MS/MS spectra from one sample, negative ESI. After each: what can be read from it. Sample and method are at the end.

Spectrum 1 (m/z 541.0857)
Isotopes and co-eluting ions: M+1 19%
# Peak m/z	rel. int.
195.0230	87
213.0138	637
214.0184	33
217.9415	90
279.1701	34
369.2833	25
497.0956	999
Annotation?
Mass differences fit CO2 to 497.0956. No formula scored well. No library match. Retention 849 s.

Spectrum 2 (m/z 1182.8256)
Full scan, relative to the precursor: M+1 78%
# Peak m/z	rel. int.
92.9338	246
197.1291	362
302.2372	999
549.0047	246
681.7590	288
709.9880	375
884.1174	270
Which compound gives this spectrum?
Tentative composition C62H108N11O11-. This ion alone may not settle the call. Retention 851 s.

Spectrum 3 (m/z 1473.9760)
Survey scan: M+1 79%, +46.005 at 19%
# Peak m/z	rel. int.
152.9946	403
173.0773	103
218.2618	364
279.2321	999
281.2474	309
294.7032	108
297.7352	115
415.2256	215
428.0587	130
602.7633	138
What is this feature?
Tentative composition C81H144NaO17P2-. This ion alone may not settle the call. Estimated probability 0.71. Retention 851 s.
Peak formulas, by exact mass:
- 281.2474: C16H34NaO2-
- 279.2321: C16H32NaO2-
- 152.9946: CH7NaO5P-

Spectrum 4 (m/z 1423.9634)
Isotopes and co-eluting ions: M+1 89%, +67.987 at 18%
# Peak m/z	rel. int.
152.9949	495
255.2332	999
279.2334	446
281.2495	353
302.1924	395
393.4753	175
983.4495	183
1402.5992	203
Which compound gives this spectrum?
Tentative composition C79H141O17P2-. A better scan would help confirm this. Estimated probability 0.70. Retention 858 s.
Peak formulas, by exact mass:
- 281.2495: C18H33O2-
- 279.2334: C18H31O2-
- 255.2332: C16H31O2-

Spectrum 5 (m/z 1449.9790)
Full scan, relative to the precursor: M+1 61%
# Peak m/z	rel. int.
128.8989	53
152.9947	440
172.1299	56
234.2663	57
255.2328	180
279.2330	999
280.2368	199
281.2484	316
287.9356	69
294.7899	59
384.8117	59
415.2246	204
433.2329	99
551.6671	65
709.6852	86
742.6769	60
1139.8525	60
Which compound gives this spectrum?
Ion C81H143O17P2-, likely [M-H]- of C81H144O17P2; structure open. Class: Glycerophospholipids. A better scan would help confirm this. Estimated probability 0.72. Retention 859 s.
Peak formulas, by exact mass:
- 281.2484: C18H33O2-
- 279.2330: C18H31O2-
- 255.2328: C16H31O2-

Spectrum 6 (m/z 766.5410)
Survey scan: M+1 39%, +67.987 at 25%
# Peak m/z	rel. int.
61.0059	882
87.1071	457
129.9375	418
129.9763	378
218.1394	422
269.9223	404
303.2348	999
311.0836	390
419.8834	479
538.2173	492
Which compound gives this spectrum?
Probably PE 38:4, C43H78NO8P, as [M-H]-. Much of the strong signal is not assigned to this ion. Retention 861 s.

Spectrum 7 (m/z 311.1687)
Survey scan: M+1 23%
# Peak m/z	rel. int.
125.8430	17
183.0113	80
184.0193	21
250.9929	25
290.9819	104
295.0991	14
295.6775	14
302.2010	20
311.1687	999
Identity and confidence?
Ion C17H27O3S-, likely [M-H]- of C17H28O3S; structure open. Retention 863 s.

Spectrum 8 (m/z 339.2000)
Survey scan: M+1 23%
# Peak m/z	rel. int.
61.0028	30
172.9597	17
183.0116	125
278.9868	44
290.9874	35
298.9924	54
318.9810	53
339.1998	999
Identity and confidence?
Ion C19H31O3S-, likely [M-H]- of C19H32O3S; structure open. Retention 868 s.

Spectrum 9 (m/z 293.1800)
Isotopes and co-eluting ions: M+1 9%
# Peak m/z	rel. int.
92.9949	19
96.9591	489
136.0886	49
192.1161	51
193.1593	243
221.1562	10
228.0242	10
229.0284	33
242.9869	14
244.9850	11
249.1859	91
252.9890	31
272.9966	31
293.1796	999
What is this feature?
Ion C14H29O4S-, likely [M-H]- of C14H30O4S; structure open. Retention 869 s.

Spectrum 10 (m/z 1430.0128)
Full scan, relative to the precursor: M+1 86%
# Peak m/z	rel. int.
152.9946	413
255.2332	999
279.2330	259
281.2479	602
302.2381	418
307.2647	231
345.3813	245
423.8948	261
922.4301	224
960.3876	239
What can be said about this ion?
Tentative composition C79H147O17P2-. Retention 876 s.

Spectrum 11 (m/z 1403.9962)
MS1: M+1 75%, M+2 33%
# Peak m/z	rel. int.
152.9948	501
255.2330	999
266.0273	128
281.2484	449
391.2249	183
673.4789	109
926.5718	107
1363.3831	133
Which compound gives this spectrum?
Ion C77H145O17P2-, likely [M-H]- of C77H146O17P2; structure open. A better scan would help confirm this. Estimated probability 0.73. Retention 877 s.
Peak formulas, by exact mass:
- 926.5718: C46H88O14P2-•
- 281.2484: C18H33O2-
- 266.0273: C12H12O3P2-•
- 255.2330: C16H31O2-

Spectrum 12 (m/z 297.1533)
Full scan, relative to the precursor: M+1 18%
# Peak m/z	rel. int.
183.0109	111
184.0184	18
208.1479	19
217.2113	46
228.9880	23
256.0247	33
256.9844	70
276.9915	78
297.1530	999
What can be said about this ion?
Ion C16H25O3S-, likely [M-H]- of C16H26O3S; structure open. Retention 877 s.

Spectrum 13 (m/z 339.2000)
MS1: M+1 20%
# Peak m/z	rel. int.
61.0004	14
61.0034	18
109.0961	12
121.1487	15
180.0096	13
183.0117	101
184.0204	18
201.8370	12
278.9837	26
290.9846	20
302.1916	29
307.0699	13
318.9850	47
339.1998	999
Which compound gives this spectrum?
Ion C19H31O3S-, likely [M-H]- of C19H32O3S; structure open. Retention 879 s.

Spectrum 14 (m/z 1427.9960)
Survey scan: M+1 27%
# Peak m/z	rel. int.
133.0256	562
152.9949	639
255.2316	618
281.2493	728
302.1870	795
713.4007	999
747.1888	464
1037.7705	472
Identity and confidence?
Tentative composition C79H145O17P2-. Retention 879 s.

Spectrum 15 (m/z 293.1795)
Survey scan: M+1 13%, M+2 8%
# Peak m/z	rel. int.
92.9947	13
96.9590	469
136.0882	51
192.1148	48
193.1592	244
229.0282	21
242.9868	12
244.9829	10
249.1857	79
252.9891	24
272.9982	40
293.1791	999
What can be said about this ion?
Ion C14H29O4S-, likely [M-H]- of C14H30O4S; structure open. Retention 880 s.

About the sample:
Organism: Mus musculus
Instrument: Thermo Q Exactive HF-X Orbitrap
Sample: material: liver; strain: C57BL/6J; genotype: p53 K316P mutant; extract: water/methanol/MTBE liquid-liquid partition; method: reversed phase C18 lipidomics, positive/negative switching; chromatography: Reversed phase; Acquity BEH C18 (100 x 2.1mm, 1.7um)
Data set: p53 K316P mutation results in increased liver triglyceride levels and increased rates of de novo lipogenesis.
